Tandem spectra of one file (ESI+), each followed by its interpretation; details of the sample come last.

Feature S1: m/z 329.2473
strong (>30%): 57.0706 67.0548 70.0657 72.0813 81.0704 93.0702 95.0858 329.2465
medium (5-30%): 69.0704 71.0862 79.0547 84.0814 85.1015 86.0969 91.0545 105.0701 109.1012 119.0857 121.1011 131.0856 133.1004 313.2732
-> Small ions: 131.0856 C10H11+, 121.1011 C9H13+, 119.0857 C9H11+, 109.1012 C8H13+, 105.0701 C8H9+, 95.0858 C7H11+, 93.0702 C7H9+, 91.0545 C7H7+, 86.0969 C5H12N+, 85.1015 C6H13+, 84.0814 C5H10N+, 81.0704 C6H9+, 79.0547 C6H7+, 72.0813 C4H10N+, 71.0862 C5H11+, 70.0657 C4H8N+, 69.0704 C5H9+, 67.0548 C5H7+, 57.0706 C4H9+. Often a marker: 91.0545 (benzyl or tropylium), 86.0969 (leucine or isoleucine immonium), 84.0814 (lysine or pipecolate immonium); isomers are possible. It comes off at 100 s.

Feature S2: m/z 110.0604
strong (>30%): 110.0602 [precursor]
medium (5-30%): 55.0549 [C4H7+ (C2HNO lost)] 67.0548 [C5H7+ (HNCO lost)] 68.0501 [C4H6N+ (C2H2O lost)] 81.0340 [C5H5O+ (CH3N lost)] 82.0656 [C5H8N+ (CO lost)] 83.0496 [C5H7O+ (HCN lost)] 87.0044 88.0046 97.0098
weak (<5%): 53.0393 [C4H5+ (C2H3NO lost)] 56.9654 65.0392 [C5H5+ (CH3NO lost)] 80.0500 [C5H6N+ (CH2O lost)] 81.0703 82.0530 83.0607 84.0155 89.0024 92.0497 [C6H6N+ (H2O lost)] 96.0095 108.0446
-> C6H8NO+; most likely C6H7NO as [M+H]+. No structure assigned. This scan alone may not settle the call. (p = 0.80). It comes off at 100 s.
Possible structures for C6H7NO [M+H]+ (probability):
- 2-aminophenol, Nc1ccccc1O 4%
- 2-methyl-4-oxopent-2-enenitrile, CC(=O)C=C(C)C#N 3%
- 3-oxocyclopentanecarbonitrile, N#CC1CCC(=O)C1 3%
- something else 90%

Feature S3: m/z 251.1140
strong (>30%): 137.0457 [C5H5N4O+ (C6H10O2 lost)] 208.9837 251.1130 [precursor]
medium (5-30%): 67.0548 [C5H7+ (C6H8N4O3 lost)] 69.0705 [C5H9+ (C6H6N4O3 lost)] 70.0657 [C4H8N+ (C7H7N3O3 lost)] 81.0703 [C6H9+ (C5H6N4O3 lost)] 95.0858 [C7H11+ (C4H4N4O3 lost)] 97.0652 [C6H9O+ (C5H6N4O2 lost)] 120.0809 [C8H10N+ (C3H5N3O3 lost)] 136.0616 201.0074 206.9814 207.9830
weak (<5%): 55.0548 [C4H7+ (C7H8N4O3 lost)] 56.9654 79.0546 [C6H7+ (C5H8N4O3 lost)] 93.0703 [C7H9+ (C4H6N4O3 lost)] 105.0702 [C8H9+ (C3H6N4O3 lost)] 166.0858 172.9517 228.9131
-> Best ion formula, uncertain: C11H15N4O3+. This scan alone may not settle the call. (p = 0.69). It comes off at 98 s.

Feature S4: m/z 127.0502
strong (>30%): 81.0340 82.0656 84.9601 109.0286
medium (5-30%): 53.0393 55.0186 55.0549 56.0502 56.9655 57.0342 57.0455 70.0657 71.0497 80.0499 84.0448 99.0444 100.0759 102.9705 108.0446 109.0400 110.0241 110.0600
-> C5H7N2O2+; most likely C5H6N2O2 as [M+H]+. No structure assigned. It comes off at 99 s.

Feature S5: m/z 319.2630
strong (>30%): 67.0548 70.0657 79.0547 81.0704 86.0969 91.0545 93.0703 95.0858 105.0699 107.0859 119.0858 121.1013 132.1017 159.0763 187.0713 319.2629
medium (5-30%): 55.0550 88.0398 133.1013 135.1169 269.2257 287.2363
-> Small ions: 135.1169 C10H15+, 133.1013 C10H13+, 121.1013 C9H13+, 119.0858 C9H11+, 107.0859 C8H11+, 105.0699 C8H9+, 95.0858 C7H11+, 93.0703 C7H9+, 91.0545 C7H7+, 88.0398 C3H6NO2+, 86.0969 C5H12N+, 81.0704 C6H9+, 79.0547 C6H7+, 70.0657 C4H8N+, 67.0548 C5H7+, 55.0550 C4H7+. Often a marker: 91.0545 (benzyl or tropylium), 86.0969 (leucine or isoleucine immonium), 70.0657 (proline immonium); isomers are possible. It comes off at 101 s.

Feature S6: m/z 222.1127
strong (>30%): 58.0658 [C3H8N+ (C9H8O3 lost)] 67.0548 [C5H7+ (C7H9NO3 lost)] 81.0704 [C6H9+ (C6H7NO3 lost)] 91.0545 [C7H7+ (C5H9NO3 lost)] 119.0493 [C8H7O+ (C4H9NO2 lost)] 120.0809 [C8H10N+ (C4H6O3 lost)] 135.0440 [C8H7O2+ (C4H9NO lost)] 154.9413 155.9749 172.9521 176.9805 198.9682 199.9966 200.9716 222.1118 [precursor]
medium (5-30%): 56.9654 79.0547 [C6H7+ (C6H9NO3 lost)] 93.0702 [C7H9+ (C5H7NO3 lost)] 95.0857 [C7H11+ (C5H5NO3 lost)] 105.0701 [C8H9+ (C4H7NO3 lost)] 174.9837 178.1224 [C11H16NO+ (CO2 lost)]
-> The ion is C12H16NO3+. This scan alone may not settle the call. (p = 0.96). It comes off at 100 s.

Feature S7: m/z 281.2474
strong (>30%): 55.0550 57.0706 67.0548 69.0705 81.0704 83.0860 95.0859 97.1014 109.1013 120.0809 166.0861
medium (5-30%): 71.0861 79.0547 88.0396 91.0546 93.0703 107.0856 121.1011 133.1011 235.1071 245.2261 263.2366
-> Precursor loses H2O to 263.2366, 2 H2O to 245.2261. Small ions: 121.1011 C9H13+, 109.1013 C8H13+, 107.0856 C8H11+, 97.1014 C7H13+, 95.0859 C7H11+, 93.0703 C7H9+, 83.0860 C6H11+, 81.0704 C6H9+, 79.0547 C6H7+, 71.0861 C5H11+, 69.0705 C5H9+, 67.0548 C5H7+, 57.0706 C4H9+, 55.0550 C4H7+. It comes off at 99 s.

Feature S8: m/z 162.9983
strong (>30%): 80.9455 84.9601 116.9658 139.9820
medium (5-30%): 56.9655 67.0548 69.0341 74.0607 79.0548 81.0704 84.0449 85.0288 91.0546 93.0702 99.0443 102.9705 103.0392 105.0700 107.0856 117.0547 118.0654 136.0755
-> Reads as inorganic or metal-containing ion. This scan alone may not settle the call. (p = 0.78). It comes off at 100 s.

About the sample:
Species: Mus musculus
Mass spectrometer: Q Exactive Plus
Sample: material: oesophagus; method: C8 column, positive mode, Q Exactive Plus; treatment: infected, benznidazole; health: acute Chagas disease; strain: C3H/HeJ; time: 17 days after infection
Title: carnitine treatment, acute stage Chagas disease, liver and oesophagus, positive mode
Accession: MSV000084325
